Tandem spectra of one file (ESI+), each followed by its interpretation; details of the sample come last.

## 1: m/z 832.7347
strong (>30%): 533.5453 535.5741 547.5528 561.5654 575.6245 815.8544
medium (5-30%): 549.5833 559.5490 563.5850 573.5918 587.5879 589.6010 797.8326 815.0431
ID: Ion formula probably C52H98NO6+. tR 69.8 min.

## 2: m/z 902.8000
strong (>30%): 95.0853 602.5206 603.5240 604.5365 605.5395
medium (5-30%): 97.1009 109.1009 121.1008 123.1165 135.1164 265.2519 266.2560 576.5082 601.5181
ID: By mass alone: 135.1164 C10H15+, 123.1165 C9H15+, 121.1008 C9H13+, 109.1009 C8H13+, 97.1009 C7H13+, 95.0853 C7H11+. tR 70.9 min.

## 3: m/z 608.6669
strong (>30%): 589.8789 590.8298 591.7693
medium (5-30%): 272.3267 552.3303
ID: Ion formula probably C41H86NO+. tR 69.6 min.

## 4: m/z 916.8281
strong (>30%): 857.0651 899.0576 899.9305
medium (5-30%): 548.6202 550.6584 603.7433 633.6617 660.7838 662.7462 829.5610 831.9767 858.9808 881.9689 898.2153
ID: Ion formula probably C58H110NO6+. tR 70.3 min.

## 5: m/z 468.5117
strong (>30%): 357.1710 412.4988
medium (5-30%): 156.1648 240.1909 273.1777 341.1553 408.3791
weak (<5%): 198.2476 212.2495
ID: Ion formula C31H66NO+; adduct and structure open. A better scan would help confirm this. Much of the strong signal is not assigned to this ion. tR 70.4 min.

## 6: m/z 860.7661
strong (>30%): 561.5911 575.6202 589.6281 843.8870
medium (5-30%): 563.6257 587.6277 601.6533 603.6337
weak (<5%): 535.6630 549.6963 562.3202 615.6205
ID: Ion formula probably C54H102NO6+. tR 70.5 min.

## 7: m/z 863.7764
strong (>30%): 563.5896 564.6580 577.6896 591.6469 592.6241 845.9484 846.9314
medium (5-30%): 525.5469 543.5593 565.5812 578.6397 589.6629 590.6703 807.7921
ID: Ion formula probably C53H103N2O6+. This ion alone may not settle the call. tR 70.7 min.

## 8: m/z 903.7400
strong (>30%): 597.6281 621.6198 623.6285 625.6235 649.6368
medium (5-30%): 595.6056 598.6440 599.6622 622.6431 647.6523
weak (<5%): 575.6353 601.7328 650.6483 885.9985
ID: Ion formula probably C57H100NaO6+. A better scan would help confirm this. tR 70.6 min.

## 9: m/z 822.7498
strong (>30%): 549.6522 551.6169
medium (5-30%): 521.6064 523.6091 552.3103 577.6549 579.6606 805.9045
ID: Ion formula C51H100NO6+; adduct and structure open. A better scan would help confirm this. tR 71.0 min.

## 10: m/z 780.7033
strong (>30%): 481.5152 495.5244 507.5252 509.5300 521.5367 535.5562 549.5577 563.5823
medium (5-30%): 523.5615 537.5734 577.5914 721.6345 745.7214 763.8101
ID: Ion formula C48H94NO6+; adduct and structure open. A better scan would help confirm this. tR 69.5 min.

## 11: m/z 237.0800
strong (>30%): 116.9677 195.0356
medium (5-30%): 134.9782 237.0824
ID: Reads as calcium adduct ion (CaC8H21O3S+). Confidence 0.93. tR 71.1 min.

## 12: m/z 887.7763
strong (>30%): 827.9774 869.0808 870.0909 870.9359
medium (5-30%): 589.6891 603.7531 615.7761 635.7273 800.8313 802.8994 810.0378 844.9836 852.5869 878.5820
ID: Ion formula probably C55H103N2O6+. This ion alone may not settle the call. tR 70.1 min.

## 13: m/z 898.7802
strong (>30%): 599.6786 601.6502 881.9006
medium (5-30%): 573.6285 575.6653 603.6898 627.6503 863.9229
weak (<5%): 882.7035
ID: Ion formula probably C57H104NO6+. This ion alone may not settle the call. tR 70.4 min.

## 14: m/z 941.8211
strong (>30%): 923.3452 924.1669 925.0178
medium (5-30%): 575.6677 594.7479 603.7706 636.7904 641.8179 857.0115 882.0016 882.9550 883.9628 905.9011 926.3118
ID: Ion formula probably C59H109N2O6+. This ion alone may not settle the call. Much of the strong signal is not assigned to this ion. tR 71.0 min.

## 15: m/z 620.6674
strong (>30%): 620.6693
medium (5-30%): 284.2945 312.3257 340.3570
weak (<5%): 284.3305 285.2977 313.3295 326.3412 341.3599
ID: Ion formula probably C42H86NO+. Confidence 0.67. tR 69.7 min.
Candidates for C42H85NO [M+H]+, with the chance of each: N-icosyldocosanamide, CCCCCCCCCCCCCCCCCCCCCC(=O)NCCCCCCCCCCCCCCCCCCCC: 0.30; N-docosylicosanamide, CCCCCCCCCCCCCCCCCCCCCCNC(=O)CCCCCCCCCCCCCCCCCCC: 0.12; N-tetracosyloctadecanamide, CCCCCCCCCCCCCCCCCCCCCCCCNC(=O)CCCCCCCCCCCCCCCCC: 0.06; not listed: 0.52
Peaks: 620.6693 C42H86NO+ precursor; 340.3570 C22H46NO+; 326.3412 C21H44NO+; 312.3257 C20H42NO+; 284.3305 C19H42N+; 284.2945 C18H38NO+

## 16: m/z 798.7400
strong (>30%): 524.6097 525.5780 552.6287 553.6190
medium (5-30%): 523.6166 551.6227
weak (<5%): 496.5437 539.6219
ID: Ion formula probably C49H98NO6+. What was isolated is the M+2 isotope of that ion. tR 70.8 min.

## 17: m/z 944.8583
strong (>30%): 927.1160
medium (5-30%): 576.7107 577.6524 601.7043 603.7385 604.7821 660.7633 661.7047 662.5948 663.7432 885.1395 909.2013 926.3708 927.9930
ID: Ion formula probably C60H114NO6+. tR 70.9 min.

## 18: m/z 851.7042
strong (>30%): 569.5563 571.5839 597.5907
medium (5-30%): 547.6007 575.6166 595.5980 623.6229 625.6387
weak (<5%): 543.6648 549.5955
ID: Ion formula C53H96NaO6+; adduct and structure open. A better scan would help confirm this. tR 70.2 min.

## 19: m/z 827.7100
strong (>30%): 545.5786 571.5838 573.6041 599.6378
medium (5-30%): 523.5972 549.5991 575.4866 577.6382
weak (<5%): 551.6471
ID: Ion formula C51H96NaO6+; adduct and structure open. A better scan would help confirm this. tR 70.9 min.

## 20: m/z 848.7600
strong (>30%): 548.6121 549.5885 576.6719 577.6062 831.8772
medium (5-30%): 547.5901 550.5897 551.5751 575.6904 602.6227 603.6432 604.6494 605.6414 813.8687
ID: Ion formula probably C53H100NO6+. What was isolated is the M+2 isotope of that ion. tR 70.1 min.

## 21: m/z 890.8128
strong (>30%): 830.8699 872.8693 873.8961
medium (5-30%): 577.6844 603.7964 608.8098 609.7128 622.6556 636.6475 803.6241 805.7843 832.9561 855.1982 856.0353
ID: Ion formula probably C56H108NO6+. tR 70.1 min.

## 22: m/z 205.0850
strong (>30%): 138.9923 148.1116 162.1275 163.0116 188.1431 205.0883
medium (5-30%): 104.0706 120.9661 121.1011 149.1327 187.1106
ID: Ion formula probably C12H13O3+. A better scan would help confirm this. tR 70.2 min.

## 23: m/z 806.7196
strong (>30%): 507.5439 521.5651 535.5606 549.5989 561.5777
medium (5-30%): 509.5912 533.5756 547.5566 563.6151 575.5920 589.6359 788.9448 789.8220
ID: Ion formula probably C50H96NO6+. tR 69.6 min.

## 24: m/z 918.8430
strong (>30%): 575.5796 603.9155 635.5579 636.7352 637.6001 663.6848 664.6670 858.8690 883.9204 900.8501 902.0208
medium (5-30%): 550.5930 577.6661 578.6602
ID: Ion formula probably C58H112NO6+. tR 70.9 min.

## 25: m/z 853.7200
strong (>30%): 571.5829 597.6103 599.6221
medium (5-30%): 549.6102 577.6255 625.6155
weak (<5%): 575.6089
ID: Ion formula C53H98NaO6+; adduct and structure open. A better scan would help confirm this. tR 70.8 min.

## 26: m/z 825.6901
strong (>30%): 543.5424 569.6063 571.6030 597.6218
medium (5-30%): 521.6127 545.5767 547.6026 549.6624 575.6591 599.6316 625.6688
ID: Ion formula C51H94NaO6+; adduct and structure open. A better scan would help confirm this. tR 70.1 min.

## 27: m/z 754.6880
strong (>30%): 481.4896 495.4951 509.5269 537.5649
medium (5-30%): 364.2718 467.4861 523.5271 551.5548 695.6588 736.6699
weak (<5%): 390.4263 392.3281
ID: Ion formula C46H92NO6+; adduct and structure open. A better scan would help confirm this. tR 69.5 min.

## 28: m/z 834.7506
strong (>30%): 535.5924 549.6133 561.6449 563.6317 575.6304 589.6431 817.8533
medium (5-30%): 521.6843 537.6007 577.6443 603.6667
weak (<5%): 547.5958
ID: Ion formula C52H100NO6+; adduct and structure open. A better scan would help confirm this. tR 70.4 min.

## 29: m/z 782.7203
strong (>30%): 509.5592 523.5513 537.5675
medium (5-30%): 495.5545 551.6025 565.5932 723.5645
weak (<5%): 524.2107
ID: Ion formula probably C48H96NO6+. tR 70.2 min.

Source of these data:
Source: Homo sapiens
Mass spectrometer: LTQ Orbitrap Velos
Study design: Primary human airway epithelial cells were infected with icMERS-CoV or mock-infected and collected over a time course (0 to 48 h) for lipidomics. The design allows comparison of infected versus mock cells at matched time points.
Treatment: mock infection
Time: 48 h
Method: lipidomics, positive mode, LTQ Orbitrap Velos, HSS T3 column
Material: primary human airway epithelial cells
Extract: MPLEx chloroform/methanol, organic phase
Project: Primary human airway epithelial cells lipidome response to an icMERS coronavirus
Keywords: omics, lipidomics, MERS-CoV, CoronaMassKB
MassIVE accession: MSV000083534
